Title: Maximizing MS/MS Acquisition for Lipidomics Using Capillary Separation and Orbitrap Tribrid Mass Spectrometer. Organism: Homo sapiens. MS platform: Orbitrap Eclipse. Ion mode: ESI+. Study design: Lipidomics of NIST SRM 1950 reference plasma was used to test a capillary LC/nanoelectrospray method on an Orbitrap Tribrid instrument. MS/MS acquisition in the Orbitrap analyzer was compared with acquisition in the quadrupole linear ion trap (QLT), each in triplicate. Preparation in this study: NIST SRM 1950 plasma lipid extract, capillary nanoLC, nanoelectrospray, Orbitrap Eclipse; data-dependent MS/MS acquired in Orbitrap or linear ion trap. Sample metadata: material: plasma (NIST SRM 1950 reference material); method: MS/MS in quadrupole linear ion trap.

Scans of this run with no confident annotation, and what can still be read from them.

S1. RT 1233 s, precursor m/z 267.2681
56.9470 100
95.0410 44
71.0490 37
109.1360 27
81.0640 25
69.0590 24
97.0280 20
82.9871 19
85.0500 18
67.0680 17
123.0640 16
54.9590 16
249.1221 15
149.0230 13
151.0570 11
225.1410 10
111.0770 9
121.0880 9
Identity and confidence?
Best ion formula, uncertain: C18H35O+. Much of the strong signal is not assigned to this ion.

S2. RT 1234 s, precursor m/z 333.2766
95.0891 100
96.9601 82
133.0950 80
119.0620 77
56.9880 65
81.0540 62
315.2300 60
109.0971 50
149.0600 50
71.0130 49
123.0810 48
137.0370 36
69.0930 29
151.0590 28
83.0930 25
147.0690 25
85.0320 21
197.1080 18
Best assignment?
Best ion formula, uncertain: C20H38NaO2+. This ion alone may not settle the call. Much of the strong signal is not assigned to this ion.

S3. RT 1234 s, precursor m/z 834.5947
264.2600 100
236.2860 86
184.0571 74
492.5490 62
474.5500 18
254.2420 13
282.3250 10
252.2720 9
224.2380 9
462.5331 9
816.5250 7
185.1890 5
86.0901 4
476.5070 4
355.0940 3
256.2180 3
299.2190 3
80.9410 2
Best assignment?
Best ion formula, uncertain: C44H84NO13+. This scan alone may not settle the call. Much of the strong signal is not assigned to this ion.

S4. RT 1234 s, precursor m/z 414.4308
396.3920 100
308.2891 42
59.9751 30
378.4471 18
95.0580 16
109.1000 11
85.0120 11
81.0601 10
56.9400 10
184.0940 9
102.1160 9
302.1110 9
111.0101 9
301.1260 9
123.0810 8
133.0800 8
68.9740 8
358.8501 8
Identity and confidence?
Best ion formula, uncertain: C26H56NO2+. Much of the strong signal is not assigned to this ion.

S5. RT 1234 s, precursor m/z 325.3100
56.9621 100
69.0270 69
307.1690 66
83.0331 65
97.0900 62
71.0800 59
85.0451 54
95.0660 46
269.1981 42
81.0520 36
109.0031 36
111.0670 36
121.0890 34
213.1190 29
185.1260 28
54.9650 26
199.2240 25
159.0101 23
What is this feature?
Best ion formula, uncertain: C21H41O2+. This ion alone may not settle the call.

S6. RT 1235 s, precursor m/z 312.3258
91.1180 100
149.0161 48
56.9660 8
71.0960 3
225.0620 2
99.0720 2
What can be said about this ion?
Composition C20H42NO+; not identified further. This scan alone may not settle the call. Much of the strong signal is not assigned to this ion.

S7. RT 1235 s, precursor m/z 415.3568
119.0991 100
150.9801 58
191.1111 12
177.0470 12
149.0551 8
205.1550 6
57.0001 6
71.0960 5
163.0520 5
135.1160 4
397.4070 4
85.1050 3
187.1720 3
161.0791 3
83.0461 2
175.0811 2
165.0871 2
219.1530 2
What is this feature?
Composition C28H47O2+; not identified further. This scan alone may not settle the call. Much of the strong signal is not assigned to this ion.

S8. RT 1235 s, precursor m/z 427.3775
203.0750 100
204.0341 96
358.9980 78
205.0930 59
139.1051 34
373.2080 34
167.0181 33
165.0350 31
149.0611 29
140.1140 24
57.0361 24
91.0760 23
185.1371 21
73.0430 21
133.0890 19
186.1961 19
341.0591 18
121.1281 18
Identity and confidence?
Composition C26H51O4+; not identified further. This scan alone may not settle the call. Much of the strong signal is not assigned to this ion.

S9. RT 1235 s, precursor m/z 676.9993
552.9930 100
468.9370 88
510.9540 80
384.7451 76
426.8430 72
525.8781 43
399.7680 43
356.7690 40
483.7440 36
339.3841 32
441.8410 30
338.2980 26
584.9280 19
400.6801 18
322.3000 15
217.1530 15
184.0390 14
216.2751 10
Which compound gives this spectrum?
Reads as inorganic or metal-containing ion. Confidence 0.65.

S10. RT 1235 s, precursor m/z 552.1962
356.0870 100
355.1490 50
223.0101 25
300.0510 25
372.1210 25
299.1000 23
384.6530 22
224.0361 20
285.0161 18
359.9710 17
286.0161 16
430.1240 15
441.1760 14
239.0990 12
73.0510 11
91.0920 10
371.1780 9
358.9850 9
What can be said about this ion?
Reads as siloxane background ion. This scan alone may not settle the call. Confidence 0.93.

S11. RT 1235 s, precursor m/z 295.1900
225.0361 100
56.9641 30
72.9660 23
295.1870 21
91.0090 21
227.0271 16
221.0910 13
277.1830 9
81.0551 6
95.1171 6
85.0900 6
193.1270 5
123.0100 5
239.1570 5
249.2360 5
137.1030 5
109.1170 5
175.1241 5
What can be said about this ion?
Reads as siloxane background ion. This scan alone may not settle the call. Confidence 0.93.

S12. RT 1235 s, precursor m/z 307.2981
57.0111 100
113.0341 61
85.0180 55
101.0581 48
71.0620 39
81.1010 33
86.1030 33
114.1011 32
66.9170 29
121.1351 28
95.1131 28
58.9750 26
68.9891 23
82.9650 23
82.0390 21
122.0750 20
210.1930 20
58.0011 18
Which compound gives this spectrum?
No annotation.

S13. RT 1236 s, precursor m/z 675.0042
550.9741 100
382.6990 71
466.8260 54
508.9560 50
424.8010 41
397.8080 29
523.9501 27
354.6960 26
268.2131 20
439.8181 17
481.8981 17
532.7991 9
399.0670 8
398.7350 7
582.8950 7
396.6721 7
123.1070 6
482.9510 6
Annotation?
Reads as inorganic or metal-containing ion. Confidence 0.65.

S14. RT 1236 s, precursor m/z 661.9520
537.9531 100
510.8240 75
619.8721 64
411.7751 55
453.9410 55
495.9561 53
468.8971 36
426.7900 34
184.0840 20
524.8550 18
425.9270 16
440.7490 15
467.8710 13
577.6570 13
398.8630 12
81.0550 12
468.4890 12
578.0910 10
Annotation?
Reads as inorganic or metal-containing ion. Confidence 0.65.

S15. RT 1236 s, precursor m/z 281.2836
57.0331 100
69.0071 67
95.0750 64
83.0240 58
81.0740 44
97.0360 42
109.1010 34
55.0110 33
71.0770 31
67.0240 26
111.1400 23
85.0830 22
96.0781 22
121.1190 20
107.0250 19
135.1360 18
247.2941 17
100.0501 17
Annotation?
Best ion formula, uncertain: C19H37O+. Much of the strong signal is not assigned to this ion.

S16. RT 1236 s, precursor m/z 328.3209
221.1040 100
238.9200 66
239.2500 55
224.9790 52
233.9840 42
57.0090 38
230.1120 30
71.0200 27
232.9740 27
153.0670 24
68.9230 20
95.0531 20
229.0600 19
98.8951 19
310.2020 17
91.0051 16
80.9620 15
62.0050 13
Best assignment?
Best ion formula, uncertain: C20H42NO2+.

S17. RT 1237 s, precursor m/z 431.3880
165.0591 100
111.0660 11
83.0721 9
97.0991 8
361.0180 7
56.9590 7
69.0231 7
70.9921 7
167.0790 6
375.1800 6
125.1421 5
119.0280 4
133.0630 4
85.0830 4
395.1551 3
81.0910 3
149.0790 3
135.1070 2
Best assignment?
Composition C29H51O2+; not identified further. This scan alone may not settle the call. Much of the strong signal is not assigned to this ion.

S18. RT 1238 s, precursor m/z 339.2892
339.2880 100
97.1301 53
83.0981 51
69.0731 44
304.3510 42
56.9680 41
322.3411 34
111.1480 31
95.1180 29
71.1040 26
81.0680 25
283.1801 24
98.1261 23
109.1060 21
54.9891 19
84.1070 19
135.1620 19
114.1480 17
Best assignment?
Best ion formula, uncertain: C21H39O3+. This ion alone may not settle the call. Much of the strong signal is not assigned to this ion.

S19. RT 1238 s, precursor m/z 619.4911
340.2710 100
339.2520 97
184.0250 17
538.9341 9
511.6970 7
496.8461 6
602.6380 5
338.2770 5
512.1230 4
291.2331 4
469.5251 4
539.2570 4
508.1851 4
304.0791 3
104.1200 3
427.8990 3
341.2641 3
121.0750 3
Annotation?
Best ion formula, uncertain: C36H68NaO6+.

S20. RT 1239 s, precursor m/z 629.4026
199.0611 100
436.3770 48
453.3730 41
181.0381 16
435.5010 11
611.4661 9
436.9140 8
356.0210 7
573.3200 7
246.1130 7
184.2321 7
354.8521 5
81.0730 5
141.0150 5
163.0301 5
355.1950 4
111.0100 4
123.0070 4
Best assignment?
Composition C35H58NaO8+; not identified further. This ion alone may not settle the call.

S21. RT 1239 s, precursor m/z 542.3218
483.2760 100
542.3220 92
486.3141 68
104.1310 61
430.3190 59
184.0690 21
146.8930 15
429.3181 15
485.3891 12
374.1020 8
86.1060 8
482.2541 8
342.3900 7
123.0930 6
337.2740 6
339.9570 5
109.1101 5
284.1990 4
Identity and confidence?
Best ion formula, uncertain: C26H50NNaO7P+. This ion alone may not settle the call.

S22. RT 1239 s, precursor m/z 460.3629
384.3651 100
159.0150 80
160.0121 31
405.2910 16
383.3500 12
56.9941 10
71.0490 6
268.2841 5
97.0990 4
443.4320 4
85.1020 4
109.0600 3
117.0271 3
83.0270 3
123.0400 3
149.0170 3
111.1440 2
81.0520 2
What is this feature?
Composition C25H50NO6+; not identified further. This scan alone may not settle the call.

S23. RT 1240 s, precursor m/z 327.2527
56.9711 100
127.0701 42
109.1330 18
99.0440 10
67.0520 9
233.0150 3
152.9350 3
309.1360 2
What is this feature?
Composition C19H35O4+; not identified further. This scan alone may not settle the call. Much of the strong signal is not assigned to this ion.

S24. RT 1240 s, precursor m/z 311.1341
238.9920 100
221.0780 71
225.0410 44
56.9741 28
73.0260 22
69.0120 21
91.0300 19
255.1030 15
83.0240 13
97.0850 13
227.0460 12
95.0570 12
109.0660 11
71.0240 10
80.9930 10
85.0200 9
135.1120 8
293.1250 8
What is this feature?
Reads as siloxane background ion. This scan alone may not settle the call. Confidence 0.93.

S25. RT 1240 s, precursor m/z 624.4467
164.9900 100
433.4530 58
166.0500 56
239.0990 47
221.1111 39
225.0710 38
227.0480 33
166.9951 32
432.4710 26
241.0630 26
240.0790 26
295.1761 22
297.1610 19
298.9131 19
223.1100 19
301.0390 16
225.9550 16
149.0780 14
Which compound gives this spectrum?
Composition C35H62NO8+; not identified further. This scan alone may not settle the call.
